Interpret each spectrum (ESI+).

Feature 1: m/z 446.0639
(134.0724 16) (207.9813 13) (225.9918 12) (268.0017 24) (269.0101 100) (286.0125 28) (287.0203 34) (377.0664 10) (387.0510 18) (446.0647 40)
Probably not a sample metabolite as such: iron adduct ion, FeC18H20N3O7+. (p = 0.55). It comes off at 2.7 min.

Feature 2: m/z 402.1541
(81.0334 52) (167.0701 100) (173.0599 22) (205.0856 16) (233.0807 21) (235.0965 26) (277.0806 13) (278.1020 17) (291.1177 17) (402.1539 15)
Ion formula probably C21H24NO7+. (p = 0.51). It comes off at 3.4 min.
Peak assignments: m/z 81.0334 C5H5O+; m/z 167.0701 C9H11O3+; m/z 173.0599 C11H9O2+; m/z 205.0856 C12H13O3+; m/z 233.0807 C13H13O4+; m/z 235.0965 C13H15O4+; m/z 278.1020 C14H16NO5+; m/z 402.1539 precursor

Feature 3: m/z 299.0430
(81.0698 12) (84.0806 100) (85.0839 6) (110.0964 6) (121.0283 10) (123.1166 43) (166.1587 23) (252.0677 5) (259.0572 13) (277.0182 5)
Ranked ion formulas (unconfirmed): C13H16ClN2S2+ 0.11. Low-mass fragments fit 84.0806 C5H10N+, 81.0698 C6H9+. Commonly read as 84.0806 (lysine or pipecolate immonium), though other structures fit. It comes off at 2.1 min.

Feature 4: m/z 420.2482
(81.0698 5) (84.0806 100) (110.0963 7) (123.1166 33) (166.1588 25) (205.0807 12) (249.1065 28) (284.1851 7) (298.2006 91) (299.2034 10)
Ranked ion formulas (unconfirmed): C22H34N3O5+ 0.33. Low-mass fragments fit 166.1588 C11H20N+, 123.1166 C9H15+, 110.0963 C7H12N+, 84.0806 C5H10N+. Commonly read as 84.0806 (lysine or pipecolate immonium), though other structures fit. It comes off at 2.3 min.

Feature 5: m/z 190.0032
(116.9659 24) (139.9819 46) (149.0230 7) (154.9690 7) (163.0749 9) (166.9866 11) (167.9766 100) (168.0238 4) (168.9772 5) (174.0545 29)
Reads as inorganic or metal-containing ion. (p = 0.80). It comes off at 1.7 min.

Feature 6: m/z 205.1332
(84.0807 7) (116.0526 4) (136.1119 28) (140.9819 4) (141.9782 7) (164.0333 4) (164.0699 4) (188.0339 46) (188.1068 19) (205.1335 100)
Likely formula C12H16N2O ([M+H]+, ion C12H17N2O+). (p = 0.76). It comes off at 2.3 min.
Peak assignments: m/z 84.0807 C5H10N+; m/z 136.1119 C9H14N+ (loss of C3H3NO); m/z 188.1068 C12H14NO+ (loss of NH3); m/z 205.1335 precursor

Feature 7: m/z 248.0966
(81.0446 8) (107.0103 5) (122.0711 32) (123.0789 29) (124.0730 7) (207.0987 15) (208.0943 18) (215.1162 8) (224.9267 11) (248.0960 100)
Likely formula C11H13N5S ([M+H]+, ion C11H14N5S+). (p = 0.81). It comes off at 1.3 min.
Peak assignments: m/z 81.0446 C4H5N2+; m/z 122.0711 C6H8N3+; m/z 123.0789 C6H9N3+•; m/z 215.1162 C11H13N5+•; m/z 248.0960 precursor

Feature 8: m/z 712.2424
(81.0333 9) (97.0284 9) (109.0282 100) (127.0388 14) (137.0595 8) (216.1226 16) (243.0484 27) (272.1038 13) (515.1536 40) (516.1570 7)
Ion formula probably C32H42NO17+. (p = 0.58). It comes off at 3.4 min.
Peak assignments: m/z 81.0333 C5H5O+; m/z 97.0284 C5H5O2+; m/z 109.0282 C6H5O2+; m/z 127.0388 C6H7O3+; m/z 137.0595 C8H9O2+; m/z 216.1226 C10H18NO4+; m/z 272.1038 C16H16O4+•; m/z 515.1536 C26H27O11+
Possible structures for C32H38O17 [M+NH4]+ (probability): COc1cc(C2C3C(=O)OCC4OC(CO)(OC5OC(CO)C(O)C(O)C5O)C(OC(=O)C3C2c2ccc(O)c(OC)c2)C4O)ccc1O (34%); Sucrose 1',4'-(4,4'-dihydroxy-3,3'-dimethoxy-b-truxinate), COc1cc(C2C3C(=O)OCC4(OC5OC(CO)C(O)C(O)C5O)OC(CO)C(OC(=O)C3C2c2ccc(O)c(OC)c2)C4O)ccc1O (7%); not listed (59%)

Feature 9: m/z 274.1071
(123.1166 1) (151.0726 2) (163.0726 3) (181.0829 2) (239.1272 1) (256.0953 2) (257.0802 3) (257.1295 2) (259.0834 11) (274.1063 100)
Ion formula probably C15H16NO4+. It comes off at 3.3 min.

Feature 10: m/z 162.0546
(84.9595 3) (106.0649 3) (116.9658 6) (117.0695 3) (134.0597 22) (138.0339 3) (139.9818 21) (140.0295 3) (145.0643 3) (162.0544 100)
Ion formula probably C9H8NO2+. A better scan would help confirm this. It comes off at 1.6 min.

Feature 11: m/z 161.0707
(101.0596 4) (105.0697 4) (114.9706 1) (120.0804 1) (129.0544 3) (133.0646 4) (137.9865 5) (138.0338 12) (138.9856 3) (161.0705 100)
Ion formula C9H9N2O+; adduct and structure open. A better scan would help confirm this. It comes off at 3.0 min.

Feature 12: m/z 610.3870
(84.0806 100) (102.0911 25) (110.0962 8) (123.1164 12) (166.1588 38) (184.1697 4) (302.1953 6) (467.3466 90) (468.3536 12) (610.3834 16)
Low-mass fragments fit 166.1588 C11H20N+, 123.1164 C9H15+, 110.0962 C7H12N+, 102.0911 C5H12NO+, 84.0806 C5H10N+. Commonly read as 84.0806 (lysine or pipecolate immonium), though other structures fit. It comes off at 2.6 min.

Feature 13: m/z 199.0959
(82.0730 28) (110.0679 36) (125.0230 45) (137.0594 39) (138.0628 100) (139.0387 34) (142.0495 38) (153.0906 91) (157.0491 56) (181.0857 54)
Likely formula C10H14O4 ([M+H]+, ion C10H15O4+). (p = 0.97). It comes off at 2.7 min.
Peak assignments: m/z 125.0230 C6H5O3+ (loss of C4H10O); m/z 137.0594 C8H9O2+ (loss of C2H6O2); m/z 139.0387 C7H7O3+ (loss of C3H8O); m/z 153.0906 C9H13O2+ (loss of CH2O2); m/z 157.0491 C7H9O4+ (loss of C3H6); m/z 181.0857 C10H13O3+ (loss of H2O)

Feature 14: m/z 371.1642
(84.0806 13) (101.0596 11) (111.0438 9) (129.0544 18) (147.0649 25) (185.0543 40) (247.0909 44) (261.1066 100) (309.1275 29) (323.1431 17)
[M+Na]+ of C12H24N6O6; a weak lead is COCN(CO)c1nc(N(CO)CO)nc(N(COC)COC)n1 or something close to it. Class: Organonitrogen compounds. This ion alone may not settle the call. (p = 0.51). It comes off at 3.0 min.
Peak assignments: m/z 84.0806 C5H10N+; m/z 101.0596 C5H9O2+; m/z 111.0438 C6H7O2+; m/z 129.0544 C6H9O3+; m/z 147.0649 C6H11O4+; m/z 247.0909 C7H13N5O5+•; m/z 309.1275 C10H18N6NaO4+ (loss of C2H6O2); m/z 323.1431 C11H20N6NaO4+ (loss of CH4O2)

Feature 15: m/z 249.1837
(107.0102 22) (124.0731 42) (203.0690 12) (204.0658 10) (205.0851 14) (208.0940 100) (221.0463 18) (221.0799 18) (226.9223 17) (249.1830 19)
Ion formula probably C16H25O2+. This spectrum alone may not be enough to confirm it. Much of the strong signal is not assigned to this ion. It comes off at 1.6 min.

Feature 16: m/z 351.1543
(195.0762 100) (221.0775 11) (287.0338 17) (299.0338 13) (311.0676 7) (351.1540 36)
Ranked ion formulas (unconfirmed): C17H23N2O6+ 0.14. It comes off at 1.6 min.

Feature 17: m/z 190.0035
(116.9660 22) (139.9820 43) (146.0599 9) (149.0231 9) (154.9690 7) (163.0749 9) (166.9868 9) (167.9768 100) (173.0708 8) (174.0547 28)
Reads as inorganic or metal-containing ion. (p = 0.80). It comes off at 2.4 min.

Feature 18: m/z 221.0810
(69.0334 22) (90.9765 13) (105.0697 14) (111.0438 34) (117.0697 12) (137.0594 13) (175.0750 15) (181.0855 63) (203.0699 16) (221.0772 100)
The ion at 111.0438 would be the monomer if this is a proton-bound dimer. Losses from the precursor: H2O to 203.0699, CH2O2 to 175.0750. Low-mass fragments fit 117.0697 C9H9+, 111.0438 C6H7O2+, 105.0697 C8H9+, 69.0334 C4H5O+. It comes off at 3.4 min.

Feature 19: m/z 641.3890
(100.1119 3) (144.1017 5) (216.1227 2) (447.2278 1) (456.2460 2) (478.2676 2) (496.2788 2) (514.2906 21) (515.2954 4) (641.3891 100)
Ion formula probably C35H53N4O7+. (p = 0.70). It comes off at 3.2 min.
Peak assignments: m/z 100.1119 C6H14N+; m/z 144.1017 C7H14NO2+; m/z 216.1227 C10H18NO4+; m/z 478.2676 C28H36N3O4+; m/z 496.2788 C28H38N3O5+; m/z 514.2906 C28H40N3O6+; m/z 641.3891 precursor

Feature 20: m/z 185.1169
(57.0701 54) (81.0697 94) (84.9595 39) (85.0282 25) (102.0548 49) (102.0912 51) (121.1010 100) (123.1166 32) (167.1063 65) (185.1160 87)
Losses from the precursor: H2O to 167.1063, CH2O2 + H2O to 121.1010. Low-mass fragments fit 123.1166 C9H15+, 121.1010 C9H13+, 85.0282 C4H5O2+, 81.0697 C6H9+, 57.0701 C4H9+. It comes off at 2.1 min.

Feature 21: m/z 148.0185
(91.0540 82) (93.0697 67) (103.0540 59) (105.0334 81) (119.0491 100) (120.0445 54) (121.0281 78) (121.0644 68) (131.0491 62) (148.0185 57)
Unknown. It comes off at 1.4 min.

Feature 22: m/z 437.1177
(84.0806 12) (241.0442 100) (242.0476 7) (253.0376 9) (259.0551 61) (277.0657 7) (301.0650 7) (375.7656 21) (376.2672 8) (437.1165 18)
Ranked ion formulas (unconfirmed): C19H21N2O10+ 0.61. The first would be C19H20N2O10 as [M+H]+. Under C19H21N2O10+: fragment formulas: 301.0650 C11H13N2O8+, 277.0657 C9H13N2O8+, 259.0551 C9H11N2O7+, 241.0442 C9H9N2O6+, 84.0806 C5H10N+. It comes off at 2.7 min.

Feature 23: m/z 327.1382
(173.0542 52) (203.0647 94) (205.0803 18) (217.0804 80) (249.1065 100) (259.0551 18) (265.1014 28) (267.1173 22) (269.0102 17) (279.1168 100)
Ion formula probably C10H20N6NaO5+. (p = 0.59). It comes off at 2.6 min.
Peak assignments: m/z 203.0647 C5H9N5O4+•; m/z 205.0803 C6H10N6NaO+; m/z 249.1065 C8H14N6NaO2+ (loss of C2H6O3); m/z 265.1014 C8H14N6NaO3+ (loss of C2H6O2); m/z 267.1173 C8H16N6NaO3+ (loss of C2H4O2); m/z 279.1168 C9H16N6NaO3+ (loss of CH4O2)

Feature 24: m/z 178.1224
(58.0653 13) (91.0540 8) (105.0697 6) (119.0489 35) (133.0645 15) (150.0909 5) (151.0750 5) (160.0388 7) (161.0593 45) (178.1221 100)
Ion formula C11H16NO+; adduct and structure open. (p = 0.96). It comes off at 1.4 min.
Peak assignments: m/z 58.0653 C3H8N+; m/z 91.0540 C7H7+ (loss of C4H9NO); m/z 105.0697 C8H9+ (loss of C3H7NO); m/z 119.0489 C8H7O+ (loss of C3H9N); m/z 133.0645 C9H9O+ (loss of C2H7N); m/z 150.0909 C9H12NO+ (loss of C2H4); m/z 178.1221 precursor
Possible structures for C11H16NO [M]+ (probability): (2-formylphenyl)methyl-trimethylazanium, C[N+](C)(C)Cc1ccccc1C=O (25%); trimethyl(phenacyl)azanium, C[N+](C)(C)CC(=O)c1ccccc1 (4%); (3-formylphenyl)methyl-trimethylazanium, C[N+](C)(C)Cc1cccc(C=O)c1 (3%); not listed (68%)

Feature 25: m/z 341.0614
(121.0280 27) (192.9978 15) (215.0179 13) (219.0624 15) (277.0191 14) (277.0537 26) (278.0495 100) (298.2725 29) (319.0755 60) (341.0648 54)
No annotation. It comes off at 2.3 min.

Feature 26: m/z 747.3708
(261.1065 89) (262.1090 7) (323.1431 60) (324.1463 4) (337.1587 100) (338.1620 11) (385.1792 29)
Ion formula probably C26H52N12NaO12+. (p = 0.81). It comes off at 3.4 min.
Peak assignments: m/z 261.1065 C9H14N6NaO2+
Possible structures for C13H26N6O6 [2M+Na]+ (probability): COCN(CO)c1nc(N(CO)COC)nc(N(COC)COC)n1 (30%); COCN(COC)c1nc(N(CO)CO)nc(N(COC)COC)n1 (17%); not listed (53%)

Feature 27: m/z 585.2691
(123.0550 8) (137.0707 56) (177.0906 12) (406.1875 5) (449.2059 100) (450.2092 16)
Low-mass fragments fit 137.0707 C7H9N2O+, 123.0550 C6H7N2O+. It comes off at 3.3 min.

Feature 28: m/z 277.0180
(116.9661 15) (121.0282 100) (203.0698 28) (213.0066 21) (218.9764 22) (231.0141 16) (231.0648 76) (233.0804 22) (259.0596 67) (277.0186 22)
Unassigned. It comes off at 2.0 min.

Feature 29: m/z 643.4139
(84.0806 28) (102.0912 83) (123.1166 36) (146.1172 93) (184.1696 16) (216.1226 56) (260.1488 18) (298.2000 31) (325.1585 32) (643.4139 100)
Ion formula probably C33H59N2O10+. (p = 0.59). It comes off at 3.1 min.
Peak assignments: m/z 84.0806 C5H10N+; m/z 102.0912 C5H12NO+; m/z 123.1166 C9H15+; m/z 146.1172 C7H16NO2+; m/z 184.1696 C11H22NO+; m/z 216.1226 C10H18NO4+; m/z 260.1488 C12H22NO5+; m/z 298.2000 C16H28NO4+; m/z 325.1585 C24H21O+; m/z 643.4139 precursor

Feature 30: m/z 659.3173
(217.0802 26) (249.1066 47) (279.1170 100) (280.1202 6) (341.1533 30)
Ion formula probably C22H44N12NaO10+. (p = 0.78). It comes off at 2.9 min.
Peak assignments: m/z 217.0802 C7H10N6NaO+; m/z 249.1066 C8H14N6NaO2+
Possible structures for C11H22N6O5 [2M+Na]+ (probability): COCN(CO)c1nc(NCO)nc(N(COC)COC)n1 (30%); COCNc1nc(N(CO)COC)nc(N(CO)COC)n1 (10%); COCN(CO)c1nc(N(C)CO)nc(N(CO)COC)n1 (in silico) (3%); not listed (57%)

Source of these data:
Mass spectrometer: Q Exactive
Preparation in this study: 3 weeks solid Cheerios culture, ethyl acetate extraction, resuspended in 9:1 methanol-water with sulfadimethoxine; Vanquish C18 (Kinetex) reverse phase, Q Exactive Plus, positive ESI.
Run details: extract: ethyl acetate; material: fungal culture extract; time: 3 weeks; run type: medium control; method: C18 reverse phase, positive ESI, Q Exactive
Study: Chemical and Genetic Fungal Diversity
